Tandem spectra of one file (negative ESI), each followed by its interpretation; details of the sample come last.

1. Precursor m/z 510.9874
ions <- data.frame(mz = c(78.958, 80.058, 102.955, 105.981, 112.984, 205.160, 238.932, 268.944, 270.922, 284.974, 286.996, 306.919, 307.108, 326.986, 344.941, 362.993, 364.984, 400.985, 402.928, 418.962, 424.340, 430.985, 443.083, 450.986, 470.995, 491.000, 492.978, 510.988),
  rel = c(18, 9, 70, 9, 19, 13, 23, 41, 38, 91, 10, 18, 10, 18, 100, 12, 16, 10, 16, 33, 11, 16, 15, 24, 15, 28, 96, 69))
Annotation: Reads as inorganic or metal-containing ion. The spectrum may be mixed. Eluted at 424 s. CE 40.

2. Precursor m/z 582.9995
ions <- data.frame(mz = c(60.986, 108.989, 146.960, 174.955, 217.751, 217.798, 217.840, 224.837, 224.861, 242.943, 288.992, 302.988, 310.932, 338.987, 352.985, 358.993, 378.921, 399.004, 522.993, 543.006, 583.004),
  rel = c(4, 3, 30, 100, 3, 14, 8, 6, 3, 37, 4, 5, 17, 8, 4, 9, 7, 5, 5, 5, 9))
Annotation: Reads as inorganic or metal-containing ion. The spectrum may be mixed. Eluted at 425 s. CE 40.

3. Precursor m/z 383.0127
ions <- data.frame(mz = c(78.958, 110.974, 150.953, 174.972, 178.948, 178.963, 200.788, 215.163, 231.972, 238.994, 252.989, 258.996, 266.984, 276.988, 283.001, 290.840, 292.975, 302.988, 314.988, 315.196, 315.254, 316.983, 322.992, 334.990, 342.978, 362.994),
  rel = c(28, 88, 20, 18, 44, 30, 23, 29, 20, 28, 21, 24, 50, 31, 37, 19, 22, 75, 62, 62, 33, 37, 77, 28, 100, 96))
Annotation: Reads as inorganic or metal-containing ion. The spectrum may be mixed. Eluted at 426 s. CE 40.

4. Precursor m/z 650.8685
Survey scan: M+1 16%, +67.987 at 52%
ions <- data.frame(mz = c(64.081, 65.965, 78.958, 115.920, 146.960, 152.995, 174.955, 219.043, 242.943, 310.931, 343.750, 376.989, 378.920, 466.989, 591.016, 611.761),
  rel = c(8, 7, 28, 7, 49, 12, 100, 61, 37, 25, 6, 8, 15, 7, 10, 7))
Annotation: Reads as inorganic or metal-containing ion. Eluted at 427 s. CE 40.

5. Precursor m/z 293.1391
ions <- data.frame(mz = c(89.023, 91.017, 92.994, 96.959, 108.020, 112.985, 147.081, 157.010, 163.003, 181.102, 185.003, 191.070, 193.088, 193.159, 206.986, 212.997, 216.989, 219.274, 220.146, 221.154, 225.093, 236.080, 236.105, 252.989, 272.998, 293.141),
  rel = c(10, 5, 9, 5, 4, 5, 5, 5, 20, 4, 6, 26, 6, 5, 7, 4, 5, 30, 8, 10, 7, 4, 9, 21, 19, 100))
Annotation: No confident formula. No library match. The spectrum may be mixed. Eluted at 430 s. CE 40.

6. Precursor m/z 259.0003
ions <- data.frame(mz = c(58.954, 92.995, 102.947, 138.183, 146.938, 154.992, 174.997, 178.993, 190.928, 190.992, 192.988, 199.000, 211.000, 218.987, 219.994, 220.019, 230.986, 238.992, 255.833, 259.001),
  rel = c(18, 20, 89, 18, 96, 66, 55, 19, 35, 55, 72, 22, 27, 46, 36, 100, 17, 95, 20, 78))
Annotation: Reads as copper adduct ion (CuC6H11N3O3Na-). The spectrum may be mixed. Eluted at 430 s. CE 40.

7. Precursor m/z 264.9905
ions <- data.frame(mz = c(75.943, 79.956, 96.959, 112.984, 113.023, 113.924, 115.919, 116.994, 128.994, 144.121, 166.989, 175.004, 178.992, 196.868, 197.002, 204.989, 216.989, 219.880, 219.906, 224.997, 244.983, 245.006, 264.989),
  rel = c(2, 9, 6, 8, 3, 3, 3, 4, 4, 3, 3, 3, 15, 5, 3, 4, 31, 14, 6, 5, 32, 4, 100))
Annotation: Losses from the precursor: HF to 244.983. No confident formula. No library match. The spectrum may be mixed. Eluted at 431 s. CE 40.

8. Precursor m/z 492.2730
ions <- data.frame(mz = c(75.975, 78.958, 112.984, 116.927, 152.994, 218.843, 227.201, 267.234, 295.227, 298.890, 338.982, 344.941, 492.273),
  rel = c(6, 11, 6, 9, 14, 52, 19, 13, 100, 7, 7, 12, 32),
  label = c(NA, "O3P-", NA, NA, "C3H6O5P-", NA, "C14H27O2-", NA, "C18H31O3- (C5H12NO5P lost)", NA, NA, NA, "C23H43NO8P- precursor"))
Annotation: Tentative composition C23H43NO8P-. The call may need more than this one scan. The spectrum may be mixed. Eluted at 433 s. CE 40.

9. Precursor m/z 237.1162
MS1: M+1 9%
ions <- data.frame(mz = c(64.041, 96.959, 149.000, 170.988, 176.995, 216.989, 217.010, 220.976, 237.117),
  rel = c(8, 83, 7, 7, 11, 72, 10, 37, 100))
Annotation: C10H21O4S-; most likely C10H22O4S as [M-H]-. No structure assigned. Eluted at 434 s. CE 40.

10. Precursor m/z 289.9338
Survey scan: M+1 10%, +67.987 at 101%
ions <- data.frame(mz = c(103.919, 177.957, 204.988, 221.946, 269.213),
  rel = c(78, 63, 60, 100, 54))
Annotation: Reads as inorganic or metal-containing ion. Eluted at 435 s. CE 40.

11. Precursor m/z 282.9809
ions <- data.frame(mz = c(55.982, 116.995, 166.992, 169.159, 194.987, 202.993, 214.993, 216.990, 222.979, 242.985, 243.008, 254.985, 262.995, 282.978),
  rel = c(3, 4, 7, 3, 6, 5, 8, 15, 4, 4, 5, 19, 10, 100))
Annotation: Losses from the precursor: CO to 254.985. No confident formula. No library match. The spectrum may be mixed. Eluted at 437 s. CE 40.

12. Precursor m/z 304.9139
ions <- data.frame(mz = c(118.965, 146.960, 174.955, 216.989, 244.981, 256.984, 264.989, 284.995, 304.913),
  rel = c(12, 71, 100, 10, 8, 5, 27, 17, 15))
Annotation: Reads as inorganic or metal-containing ion. The spectrum may be mixed. Eluted at 437 s. CE 40.

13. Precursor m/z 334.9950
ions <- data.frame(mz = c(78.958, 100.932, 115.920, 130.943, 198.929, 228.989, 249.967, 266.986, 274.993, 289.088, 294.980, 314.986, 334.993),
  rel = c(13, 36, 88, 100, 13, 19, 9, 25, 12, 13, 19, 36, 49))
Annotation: Reads as inorganic or metal-containing ion. The spectrum may be mixed. Eluted at 438 s. CE 40.

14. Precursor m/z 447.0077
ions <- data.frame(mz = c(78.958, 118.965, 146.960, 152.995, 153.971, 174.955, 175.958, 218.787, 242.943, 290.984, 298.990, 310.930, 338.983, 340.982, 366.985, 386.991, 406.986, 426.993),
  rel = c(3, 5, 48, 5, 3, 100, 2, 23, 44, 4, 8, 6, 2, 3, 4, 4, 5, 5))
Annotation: Reads as inorganic or metal-containing ion. The spectrum may be mixed. Eluted at 438 s. CE 40.

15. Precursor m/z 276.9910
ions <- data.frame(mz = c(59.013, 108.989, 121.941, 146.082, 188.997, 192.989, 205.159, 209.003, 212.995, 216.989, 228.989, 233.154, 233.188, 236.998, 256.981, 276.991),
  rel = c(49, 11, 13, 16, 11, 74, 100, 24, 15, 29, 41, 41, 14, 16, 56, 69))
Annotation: No confident formula. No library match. The spectrum may be mixed. Eluted at 439 s. CE 40.

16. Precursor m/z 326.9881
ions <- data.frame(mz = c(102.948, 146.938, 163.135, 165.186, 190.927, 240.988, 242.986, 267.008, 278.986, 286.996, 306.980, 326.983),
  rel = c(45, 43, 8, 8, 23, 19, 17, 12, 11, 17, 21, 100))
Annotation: Reads as inorganic or metal-containing ion. The spectrum may be mixed. Eluted at 440 s. CE 40.

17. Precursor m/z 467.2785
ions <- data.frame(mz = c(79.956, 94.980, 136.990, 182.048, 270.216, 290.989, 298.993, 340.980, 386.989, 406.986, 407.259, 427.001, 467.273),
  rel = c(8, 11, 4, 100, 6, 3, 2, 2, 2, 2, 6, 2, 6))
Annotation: Candidate ion formulas, none certain: C23H40N4O4P- (score 0.40, explains 59%). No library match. The spectrum may be mixed. Eluted at 440 s. CE 40.

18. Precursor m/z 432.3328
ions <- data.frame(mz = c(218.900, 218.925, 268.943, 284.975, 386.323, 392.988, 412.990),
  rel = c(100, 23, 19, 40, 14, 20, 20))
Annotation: Tentative composition C23H46NO6-. Much of the strong signal is not assigned to this ion. The spectrum may be mixed. Eluted at 440 s. CE 40.

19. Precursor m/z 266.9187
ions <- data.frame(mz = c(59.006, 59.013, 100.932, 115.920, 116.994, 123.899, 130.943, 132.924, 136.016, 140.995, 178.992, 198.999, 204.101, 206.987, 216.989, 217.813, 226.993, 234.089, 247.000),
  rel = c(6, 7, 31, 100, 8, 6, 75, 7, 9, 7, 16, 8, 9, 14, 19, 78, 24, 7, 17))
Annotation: Reads as metal adduct ion. The spectrum may be mixed. Eluted at 442 s. CE 40.

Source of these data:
Organism or sample type: Edwardsiella tarda
Acquired on: Agilent 6470A
Strain: ATCC 15947
Time: 5 h
Material: Bacterial cells
Treatment: exogenous L-arginine
Medium: M9 minimal medium
Sample: sample source: Wild-type
Data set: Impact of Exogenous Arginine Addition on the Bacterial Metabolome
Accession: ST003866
